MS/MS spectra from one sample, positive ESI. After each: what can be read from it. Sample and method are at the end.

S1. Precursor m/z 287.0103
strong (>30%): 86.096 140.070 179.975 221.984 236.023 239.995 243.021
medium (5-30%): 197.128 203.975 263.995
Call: Losses from the precursor: CO2 to 243.021. Low-mass fragments fit 86.096 C5H12N+. Possible markers: 86.096 (leucine or isoleucine immonium). Retention time: 2.4 min.

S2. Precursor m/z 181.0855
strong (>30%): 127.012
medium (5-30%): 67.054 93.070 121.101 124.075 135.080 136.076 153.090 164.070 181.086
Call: The ion is C10H13O3+. Much of the strong signal is not assigned to this ion. Retention time: 2.4 min.

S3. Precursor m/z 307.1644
strong (>30%): 70.065 [C4H8N+] 307.165 [C16H23N2O4+ (precursor)]
medium (5-30%): 84.081 [C5H10N+] 116.071 [C5H10NO2+] 136.112 [C9H14N+] 165.037 178.123 182.117 [C10H16NO2+] 225.859 263.175 [C15H23N2O2+ (loss of CO2)]
Call: [M+H]+ of C16H22N2O4; best candidate, uncertain: COc1cc(C=CC(=O)NCCCCNC(C)=O)ccc1O. A better scan would help confirm this. Confidence 0.56. Retention time: 2.2 min.
Possible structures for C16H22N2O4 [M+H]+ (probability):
COc1cc(C=CC(=O)NCCCCNC(C)=O)ccc1O 56%
other 44%

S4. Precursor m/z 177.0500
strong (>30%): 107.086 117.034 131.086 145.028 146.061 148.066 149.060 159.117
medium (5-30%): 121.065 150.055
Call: No annotation. Retention time: 2.4 min.

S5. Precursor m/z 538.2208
strong (>30%): 72.081 [C4H10N+] 206.118 [C12H16NO2+] 222.113 [C12H16NO3+] 458.265 [C25H36N3O5+ (loss of SO3)]
medium (5-30%): 70.065 [C4H8N+] 84.081 [C5H10N+] 112.121 116.071 [C5H10NO2+] 277.191 [C16H25N2O2+] 294.217 [C16H28N3O2+]
Call: C25H36N3O8S+; most likely C25H35N3O8S as [M+H]+. No structure assigned. Confidence 0.80. Retention time: 2.6 min.

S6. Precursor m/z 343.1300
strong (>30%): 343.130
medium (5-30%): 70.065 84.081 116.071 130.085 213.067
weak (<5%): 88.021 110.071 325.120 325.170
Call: Losses from the precursor: H2O to 325.120. Low-mass fragments fit 116.071 C5H10NO2+, 84.081 C5H10N+, 70.065 C4H8N+. Possible markers: 84.081 (lysine or pipecolate immonium), 70.065 (proline immonium). Retention time: 2.5 min.

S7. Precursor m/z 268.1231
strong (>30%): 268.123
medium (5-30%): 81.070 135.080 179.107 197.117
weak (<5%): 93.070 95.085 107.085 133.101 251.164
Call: Low-mass fragments fit 81.070 C6H9+. Retention time: 2.7 min.

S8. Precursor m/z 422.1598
strong (>30%): 164.070 [C9H10NO2+]
medium (5-30%): 70.065 [C4H8N+] 84.081 [C5H10N+] 422.155 [C24H24NO6+ (precursor)]
weak (<5%): 86.097 110.071 116.071 151.038 165.074 368.306
Call: Tentative composition C24H24NO6+. This ion alone may not settle the call. Confidence 0.52. Retention time: 2.3 min.

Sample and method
Source: Mus musculus
Instrument: Q Exactive
Sample: treatment: BBS (control); latitude and longitude as deposited: 42.06 N, 87.67 W; material: stool; method: C18 reverse phase, positive mode, Q Exactive; strain: C57BL/6N; time: surgery; extract: methanol-water (1:1); sleep: sleep deprivation
Title: ONR Primary - Stool
Tags: sleep, GNPS, ONR, Stool, Metabolomics
